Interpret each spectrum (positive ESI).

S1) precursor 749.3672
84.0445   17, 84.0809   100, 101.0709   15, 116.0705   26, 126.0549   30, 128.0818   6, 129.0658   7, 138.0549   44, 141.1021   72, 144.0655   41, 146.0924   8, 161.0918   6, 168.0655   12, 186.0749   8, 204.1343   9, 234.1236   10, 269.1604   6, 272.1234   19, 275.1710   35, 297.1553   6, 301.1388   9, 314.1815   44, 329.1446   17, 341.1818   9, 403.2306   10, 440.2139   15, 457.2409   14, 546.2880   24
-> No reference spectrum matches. No confident formula. Losses from the precursor: C8H13NO5 to 546.2880. Fragments with one fitting formula: 168.0655 C8H10NO3+, 161.0918 C6H13N2O3+, 146.0924 C5H12N3O2+, 144.0655 C6H10NO3+, 141.1021 C7H13N2O+, 138.0549 C7H8NO2+, 129.0658 C5H9N2O2+, 128.0818 C5H10N3O+, 126.0549 C6H8NO2+, 116.0705 C5H10NO2+, 101.0709 C4H9N2O+, 84.0809 C5H10N+, 84.0445 C4H6NO+. Commonly read as 84.0809 (lysine or pipecolate immonium), 84.0445 (glutamate or glutamine fragment), though other structures fit. Retention 0.5 min.

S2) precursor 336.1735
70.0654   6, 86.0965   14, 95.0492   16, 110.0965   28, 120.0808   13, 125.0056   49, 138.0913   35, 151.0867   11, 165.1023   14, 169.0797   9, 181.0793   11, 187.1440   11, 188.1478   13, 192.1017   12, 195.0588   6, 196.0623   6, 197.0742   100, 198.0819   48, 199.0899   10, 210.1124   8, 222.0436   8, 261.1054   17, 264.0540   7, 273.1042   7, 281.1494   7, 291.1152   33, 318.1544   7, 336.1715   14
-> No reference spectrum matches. Formula candidates: C17H26N3O2S+ (90% of fragment height). Losses from the precursor: C2H7N to 291.1152. Fragments with one fitting formula: 165.1023 C9H13N2O+, 151.0867 C8H11N2O+, 138.0913 C8H12NO+, 120.0808 C8H10N+, 110.0965 C7H12N+, 95.0492 C6H7O+, 86.0965 C5H12N+, 70.0654 C4H8N+. Retention 0.5 min.

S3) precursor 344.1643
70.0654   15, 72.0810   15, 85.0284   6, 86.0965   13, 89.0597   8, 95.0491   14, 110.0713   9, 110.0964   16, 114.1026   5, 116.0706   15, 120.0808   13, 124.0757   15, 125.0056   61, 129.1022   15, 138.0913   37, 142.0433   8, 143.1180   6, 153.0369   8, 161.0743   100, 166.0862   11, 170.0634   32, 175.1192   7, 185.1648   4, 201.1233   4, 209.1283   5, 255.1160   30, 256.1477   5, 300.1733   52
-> Best ion formula, uncertain: C15H26N3O4S+. Retention 0.5 min.
Peaks:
300.1733 C14H26N3O2S+
256.1477 C12H22N3OS+
255.1160 C12H19N2O2S+
209.1283 C11H17N2O2+
201.1233 C9H17N2O3+
185.1648 C10H21N2O+
170.0634 C8H12NOS+
166.0862 C9H12NO2+
161.0743 C6H13N2OS+
153.0369 C8H9OS+
143.1180 C7H15N2O+
142.0433 C5H8N3S+
138.0913 C8H12NO+
129.1022 C6H13N2O+
125.0056 C6H5OS+
124.0757 C7H10NO+
120.0808 C8H10N+
116.0706 C5H10NO2+
114.1026 C5H12N3+
110.0964 C7H12N+
110.0713 C5H8N3+
95.0491 C6H7O+
86.0965 C5H12N+
85.0284 C4H5O2+
72.0810 C4H10N+
70.0654 C4H8N+

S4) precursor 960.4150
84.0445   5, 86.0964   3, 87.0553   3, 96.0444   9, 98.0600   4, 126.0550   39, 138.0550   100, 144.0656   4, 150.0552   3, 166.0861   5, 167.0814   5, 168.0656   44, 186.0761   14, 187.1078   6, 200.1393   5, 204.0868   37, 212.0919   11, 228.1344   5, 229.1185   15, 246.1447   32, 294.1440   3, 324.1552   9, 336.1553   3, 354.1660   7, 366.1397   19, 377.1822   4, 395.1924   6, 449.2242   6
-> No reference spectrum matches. No confident formula. Fragments with one fitting formula: 168.0656 C8H10NO3+, 167.0814 C8H11N2O2+, 138.0550 C7H8NO2+, 126.0550 C6H8NO2+, 96.0444 C5H6NO+, 84.0445 C4H6NO+. Retention 0.6 min.

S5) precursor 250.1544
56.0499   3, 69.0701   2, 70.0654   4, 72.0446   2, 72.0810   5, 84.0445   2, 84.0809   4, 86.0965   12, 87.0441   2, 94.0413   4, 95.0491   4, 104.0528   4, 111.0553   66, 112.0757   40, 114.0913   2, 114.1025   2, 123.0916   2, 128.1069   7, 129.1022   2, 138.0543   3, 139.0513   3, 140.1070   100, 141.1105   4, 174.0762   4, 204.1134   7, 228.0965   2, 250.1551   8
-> C13H20N3O2+; most likely C13H19N3O2 as [M+H]+. No structure assigned. Retention 0.6 min.
Peaks:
250.1551 C13H20N3O2+ (precursor)
204.1134 C11H14N3O+
140.1070 C8H14NO+
128.1069 C7H14NO+
112.0757 C6H10NO+
111.0553 C5H7N2O+
86.0965 C5H12N+
72.0810 C4H10N+

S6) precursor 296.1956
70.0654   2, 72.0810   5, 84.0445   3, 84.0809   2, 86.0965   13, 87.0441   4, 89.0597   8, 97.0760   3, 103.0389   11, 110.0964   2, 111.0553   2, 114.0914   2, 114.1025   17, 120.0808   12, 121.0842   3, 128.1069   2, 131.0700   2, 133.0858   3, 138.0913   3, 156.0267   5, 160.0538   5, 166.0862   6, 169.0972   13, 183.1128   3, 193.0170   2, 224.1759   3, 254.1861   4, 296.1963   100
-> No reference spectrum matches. Formula candidates: C15H26N3O3+ (90% of fragment height). Under C15H26N3O3+: peaks explained: 254.1861 C13H24N3O2+, 224.1759 C12H22N3O+, 183.1128 C9H15N2O2+, 169.0972 C8H13N2O2+, 166.0862 C9H12NO2+, 138.0913 C8H12NO+, 131.0700 C6H11O3+, 128.1069 C7H14NO+, 120.0808 C8H10N+, 114.1025 C5H12N3+, 114.0914 C6H12NO+, 111.0553 C5H7N2O+, 110.0964 C7H12N+, 103.0389 C4H7O3+, 97.0760 C5H9N2+, 87.0441 C4H7O2+, 86.0965 C5H12N+, 84.0809 C5H10N+, 84.0445 C4H6NO+, 72.0810 C4H10N+, 70.0654 C4H8N+. Losses from the precursor: C2H2O to 254.1861. Retention 0.6 min.

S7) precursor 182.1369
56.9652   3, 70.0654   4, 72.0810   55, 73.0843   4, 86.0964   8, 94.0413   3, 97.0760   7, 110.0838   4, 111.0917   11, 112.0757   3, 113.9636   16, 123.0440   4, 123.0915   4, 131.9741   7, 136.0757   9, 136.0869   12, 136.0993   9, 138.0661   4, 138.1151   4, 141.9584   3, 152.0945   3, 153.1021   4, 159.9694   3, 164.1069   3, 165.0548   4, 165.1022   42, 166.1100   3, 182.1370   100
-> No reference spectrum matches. No confident formula. Retention 0.6 min.

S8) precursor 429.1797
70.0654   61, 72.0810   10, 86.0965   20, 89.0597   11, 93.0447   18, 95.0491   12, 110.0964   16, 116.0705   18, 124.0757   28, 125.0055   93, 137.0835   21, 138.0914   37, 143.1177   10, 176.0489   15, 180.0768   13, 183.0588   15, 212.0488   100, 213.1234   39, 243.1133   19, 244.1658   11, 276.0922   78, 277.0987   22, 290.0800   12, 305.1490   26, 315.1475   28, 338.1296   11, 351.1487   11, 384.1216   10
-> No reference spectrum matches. Formula candidates: C18H29N4O6S+ (100% of fragment height). Losses from the precursor: C2H7N to 384.1216. Fragments with one fitting formula: 138.0914 C8H12NO+, 124.0757 C7H10NO+, 116.0705 C5H10NO2+, 110.0964 C7H12N+, 95.0491 C6H7O+, 93.0447 C5H5N2+, 89.0597 C4H9O2+, 86.0965 C5H12N+, 72.0810 C4H10N+, 70.0654 C4H8N+. Commonly read as 86.0965 (leucine or isoleucine immonium), 70.0654 (proline immonium), though other structures fit. Retention 0.6 min.

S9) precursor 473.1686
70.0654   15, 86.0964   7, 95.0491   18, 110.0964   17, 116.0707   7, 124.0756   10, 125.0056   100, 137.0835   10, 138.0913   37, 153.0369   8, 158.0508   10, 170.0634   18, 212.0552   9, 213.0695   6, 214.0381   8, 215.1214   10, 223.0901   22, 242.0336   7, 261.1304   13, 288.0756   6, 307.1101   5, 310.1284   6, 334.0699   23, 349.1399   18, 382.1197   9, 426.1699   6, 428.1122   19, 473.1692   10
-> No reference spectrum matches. No confident formula. Losses from the precursor: C2H7N to 428.1122. Fragments with one fitting formula: 138.0913 C8H12NO+, 124.0756 C7H10NO+, 116.0707 C5H10NO2+, 110.0964 C7H12N+, 95.0491 C6H7O+, 86.0964 C5H12N+, 70.0654 C4H8N+. Commonly read as 70.0654 (proline immonium), though other structures fit. Retention 0.6 min.

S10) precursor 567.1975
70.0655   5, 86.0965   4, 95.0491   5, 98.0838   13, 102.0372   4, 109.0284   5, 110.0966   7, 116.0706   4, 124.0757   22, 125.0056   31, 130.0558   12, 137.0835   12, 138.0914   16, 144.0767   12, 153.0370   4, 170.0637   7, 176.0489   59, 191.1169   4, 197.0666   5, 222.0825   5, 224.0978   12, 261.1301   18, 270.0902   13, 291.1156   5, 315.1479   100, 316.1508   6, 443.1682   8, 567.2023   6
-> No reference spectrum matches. No confident formula. Fragments with one fitting formula: 144.0767 C5H10N3O2+, 138.0914 C8H12NO+, 124.0757 C7H10NO+, 110.0966 C7H12N+, 95.0491 C6H7O+, 70.0655 C4H8N+. Retention 0.7 min.

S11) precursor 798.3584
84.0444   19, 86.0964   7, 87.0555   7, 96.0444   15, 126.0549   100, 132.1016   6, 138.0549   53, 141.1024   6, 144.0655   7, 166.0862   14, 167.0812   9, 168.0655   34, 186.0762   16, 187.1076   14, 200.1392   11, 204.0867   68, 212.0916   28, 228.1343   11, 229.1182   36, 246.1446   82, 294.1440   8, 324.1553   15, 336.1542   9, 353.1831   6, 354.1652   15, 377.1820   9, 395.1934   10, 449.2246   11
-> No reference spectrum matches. No confident formula. Fragments with one fitting formula: 168.0655 C8H10NO3+, 144.0655 C6H10NO3+, 141.1024 C7H13N2O+, 138.0549 C7H8NO2+, 126.0549 C6H8NO2+, 96.0444 C5H6NO+, 87.0555 C3H7N2O+, 86.0964 C5H12N+, 84.0444 C4H6NO+. Commonly read as 84.0444 (glutamate or glutamine fragment), though other structures fit. Retention 0.7 min.

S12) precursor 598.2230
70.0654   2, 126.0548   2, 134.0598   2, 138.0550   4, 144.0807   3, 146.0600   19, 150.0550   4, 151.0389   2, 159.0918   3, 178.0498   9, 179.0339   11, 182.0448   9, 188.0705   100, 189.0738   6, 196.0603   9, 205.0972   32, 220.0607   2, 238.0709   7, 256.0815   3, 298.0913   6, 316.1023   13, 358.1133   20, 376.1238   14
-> Best ion formula, uncertain: C28H33FN7O5S+. Retention 0.7 min.
Peaks:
298.0913 C14H17FNO3S+
205.0972 C11H13N2O2+
146.0600 C9H8NO+

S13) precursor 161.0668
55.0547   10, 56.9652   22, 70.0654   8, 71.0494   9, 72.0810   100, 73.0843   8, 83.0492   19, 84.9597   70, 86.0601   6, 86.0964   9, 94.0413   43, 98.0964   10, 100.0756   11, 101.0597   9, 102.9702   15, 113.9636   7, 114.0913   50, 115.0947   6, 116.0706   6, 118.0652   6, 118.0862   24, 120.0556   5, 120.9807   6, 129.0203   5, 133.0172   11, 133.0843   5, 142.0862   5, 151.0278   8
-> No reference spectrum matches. No confident formula. Fragments with one fitting formula: 116.0706 C5H10NO2+, 101.0597 C5H9O2+, 100.0756 C5H10NO+, 86.0601 C4H8NO+, 83.0492 C5H7O+, 71.0494 C4H7O+, 70.0654 C4H8N+. Retention 0.7 min.

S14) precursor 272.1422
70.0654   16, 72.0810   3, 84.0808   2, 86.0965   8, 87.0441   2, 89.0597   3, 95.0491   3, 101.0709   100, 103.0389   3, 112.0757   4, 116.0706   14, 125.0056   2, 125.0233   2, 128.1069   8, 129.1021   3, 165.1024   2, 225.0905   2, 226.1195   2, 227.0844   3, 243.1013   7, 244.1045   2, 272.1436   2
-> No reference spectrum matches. Formula candidates: C12H22N3O2S+ (82% of fragment height). The first would be C12H21N3O2S as [M+H]+. Under C12H22N3O2S+: main product ions: 128.1069 C7H14NO+, 116.0706 C5H10NO2+, 101.0709 C4H9N2O+, 86.0965 C5H12N+, 70.0654 C4H8N+. Retention 0.7 min.

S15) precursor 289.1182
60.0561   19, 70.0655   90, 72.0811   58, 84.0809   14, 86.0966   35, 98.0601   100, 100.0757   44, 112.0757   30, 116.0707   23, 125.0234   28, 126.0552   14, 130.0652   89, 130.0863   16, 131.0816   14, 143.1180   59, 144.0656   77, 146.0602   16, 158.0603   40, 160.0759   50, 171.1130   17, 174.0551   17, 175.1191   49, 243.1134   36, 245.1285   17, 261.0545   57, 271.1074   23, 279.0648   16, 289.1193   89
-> Best ion formula, uncertain: C15H17N2O4+. The call may need more than this one scan. Retention 0.8 min.
Peaks:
289.1193 C15H17N2O4+ (precursor)
271.1074 C15H15N2O3+
245.1285 C14H17N2O2+
243.1134 C14H15N2O2+
174.0551 C10H8NO2+
160.0759 C10H10NO+
158.0603 C10H8NO+
146.0602 C9H8NO+
144.0656 C6H10NO3+
131.0816 C5H11N2O2+
130.0863 C6H12NO2+
130.0652 C9H8N+
126.0552 C6H8NO2+
125.0234 C6H5O3+
116.0707 C5H10NO2+
112.0757 C6H10NO+
100.0757 C5H10NO+
98.0601 C5H8NO+
86.0966 C5H12N+
84.0809 C5H10N+
72.0811 C4H10N+
70.0655 C4H8N+

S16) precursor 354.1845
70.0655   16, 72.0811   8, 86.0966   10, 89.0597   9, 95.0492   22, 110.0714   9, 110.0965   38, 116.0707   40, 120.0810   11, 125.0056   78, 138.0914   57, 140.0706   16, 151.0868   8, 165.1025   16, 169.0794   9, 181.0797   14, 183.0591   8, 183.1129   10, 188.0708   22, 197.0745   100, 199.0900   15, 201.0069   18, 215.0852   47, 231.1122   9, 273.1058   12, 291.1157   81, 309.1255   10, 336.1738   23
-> Best ion formula, uncertain: C17H28N3O3S+. Retention 0.8 min.
Peaks:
336.1738 C17H26N3O2S+
309.1255 C15H21N2O3S+
291.1157 C15H19N2O2S+
273.1058 C15H17N2OS+
231.1122 C13H15N2O2+
215.0852 C9H15N2O2S+
199.0900 C9H15N2OS+
197.0745 C9H13N2OS+
188.0708 C11H10NO2+
183.1129 C9H15N2O2+
183.0591 C8H11N2OS+
181.0797 C9H13N2S+
169.0794 C8H13N2S+
165.1025 C9H13N2O+
151.0868 C8H11N2O+
140.0706 C7H10NO2+
138.0914 C8H12NO+
125.0056 C6H5OS+
120.0810 C8H10N+
116.0707 C5H10NO2+
110.0965 C7H12N+
110.0714 C5H8N3+
95.0492 C6H7O+
86.0966 C5H12N+
72.0811 C4H10N+
70.0655 C4H8N+

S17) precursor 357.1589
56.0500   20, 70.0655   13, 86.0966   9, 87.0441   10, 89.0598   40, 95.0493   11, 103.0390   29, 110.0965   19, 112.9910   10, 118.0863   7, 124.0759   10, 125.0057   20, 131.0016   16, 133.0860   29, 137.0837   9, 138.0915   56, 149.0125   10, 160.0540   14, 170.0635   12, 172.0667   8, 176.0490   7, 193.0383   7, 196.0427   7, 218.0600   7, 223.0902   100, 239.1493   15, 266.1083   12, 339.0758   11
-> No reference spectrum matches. Formula candidates: C15H25N4O4S+ (96% of fragment height). Fragments with one fitting formula: 138.0915 C8H12NO+, 124.0759 C7H10NO+, 118.0863 C5H12NO2+, 110.0965 C7H12N+, 103.0390 C4H7O3+, 95.0493 C6H7O+, 89.0598 C4H9O2+, 87.0441 C4H7O2+, 86.0966 C5H12N+, 70.0655 C4H8N+, 56.0500 C3H6N+. Commonly read as 89.0598 (polyethylene glycol unit), though other structures fit. Retention 0.9 min.

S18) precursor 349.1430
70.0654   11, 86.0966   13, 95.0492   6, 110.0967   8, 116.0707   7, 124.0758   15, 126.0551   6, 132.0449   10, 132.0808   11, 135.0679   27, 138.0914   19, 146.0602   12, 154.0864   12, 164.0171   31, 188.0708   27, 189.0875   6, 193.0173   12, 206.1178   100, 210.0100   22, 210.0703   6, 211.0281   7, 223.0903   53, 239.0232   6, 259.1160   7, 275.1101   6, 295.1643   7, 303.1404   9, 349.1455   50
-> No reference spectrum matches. Formula candidates: C14H25N2O6S+ (85% of fragment height). Fragments with one fitting formula: 154.0864 C8H12NO2+, 138.0914 C8H12NO+, 132.0808 C9H10N+, 126.0551 C6H8NO2+, 124.0758 C7H10NO+, 116.0707 C5H10NO2+, 110.0967 C7H12N+, 95.0492 C6H7O+, 86.0966 C5H12N+, 70.0654 C4H8N+. Retention 0.9 min.

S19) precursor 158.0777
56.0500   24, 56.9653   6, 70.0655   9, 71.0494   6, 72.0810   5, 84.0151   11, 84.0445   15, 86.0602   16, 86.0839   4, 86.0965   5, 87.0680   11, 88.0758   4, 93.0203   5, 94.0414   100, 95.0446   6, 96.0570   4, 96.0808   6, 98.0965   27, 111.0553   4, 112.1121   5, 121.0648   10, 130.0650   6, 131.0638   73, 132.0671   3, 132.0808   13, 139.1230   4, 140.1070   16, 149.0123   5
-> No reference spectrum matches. No confident formula. Retention 0.9 min.

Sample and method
Species: Homo sapiens
Mass spectrometer: Q Exactive
Study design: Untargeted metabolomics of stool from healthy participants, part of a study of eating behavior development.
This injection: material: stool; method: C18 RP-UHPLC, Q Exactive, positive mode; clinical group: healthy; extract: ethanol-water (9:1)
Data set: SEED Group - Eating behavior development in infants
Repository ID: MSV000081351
